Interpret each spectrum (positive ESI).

{"Title": "S1", "PrecursorMz": 460.2038, "moz": [72.082, 102.056, 104.053, 105.035, 118.086, 123.046, 130.048, 133.029, 136.075, 147.046, 148.061, 150.059, 163.028, 163.075, 165.055, 182.082, 200.042, 261.026], "RelativeIntensity": [24, 6, 7, 8, 100, 6, 10, 8, 40, 9, 16, 14, 7, 29, 34, 39, 6, 7], "ion": ["", "", "", "", "", "", "", "C8H5O2+", "", "", "", "", "", "C10H11O2+", "C9H9O3+", "C9H12NO3+", "", ""]}
-> Ion formula probably C17H34NO13+. This scan alone may not settle the call. (p = 0.77). RT 0.3 min.

{"Title": "S2", "PrecursorMz": 343.1541, "moz": [105.033, 106.037, 163.076, 164.081], "RelativeIntensity": [100, 11, 94, 5], "ion": ["C7H5O+", "", "C10H11O2+", ""]}
-> Tentatively Di(propylene glycol) dibenzoate, CC(COCC(C)OC(=O)c1ccccc1)OC(=O)c1ccccc1 (C20H22O5, [M+H]+). Likely class: Benzene and substituted derivatives. (p = 0.61). RT 0.0 min.
Ranked candidates for C20H22O5 [M+H]+: Di(propylene glycol) dibenzoate, CC(COCC(C)OC(=O)c1ccccc1)OC(=O)c1ccccc1, p=61%; 2-(2-benzoyloxypropoxy)propyl benzoate, CC(COC(=O)c1ccccc1)OCC(C)OC(=O)c1ccccc1, p=11%; 3-(3-benzoyloxypropoxy)propyl benzoate, O=C(OCCCOCCCOC(=O)c1ccccc1)c1ccccc1, p=10%; 2-(1-benzoyloxypropan-2-yloxy)propyl benzoate, CC(COC(=O)c1ccccc1)OC(C)COC(=O)c1ccccc1, p=9%; something else, p=9%

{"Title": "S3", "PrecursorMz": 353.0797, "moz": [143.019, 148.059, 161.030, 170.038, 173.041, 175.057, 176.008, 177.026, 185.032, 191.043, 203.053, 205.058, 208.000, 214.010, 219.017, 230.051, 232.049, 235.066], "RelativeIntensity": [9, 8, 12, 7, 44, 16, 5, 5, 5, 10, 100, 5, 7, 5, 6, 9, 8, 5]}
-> Ion formula probably C15H23NaO2PS2+. This scan alone may not settle the call. RT 0.2 min.

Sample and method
Source: Homo sapiens
Acquired on: maXis
Preparation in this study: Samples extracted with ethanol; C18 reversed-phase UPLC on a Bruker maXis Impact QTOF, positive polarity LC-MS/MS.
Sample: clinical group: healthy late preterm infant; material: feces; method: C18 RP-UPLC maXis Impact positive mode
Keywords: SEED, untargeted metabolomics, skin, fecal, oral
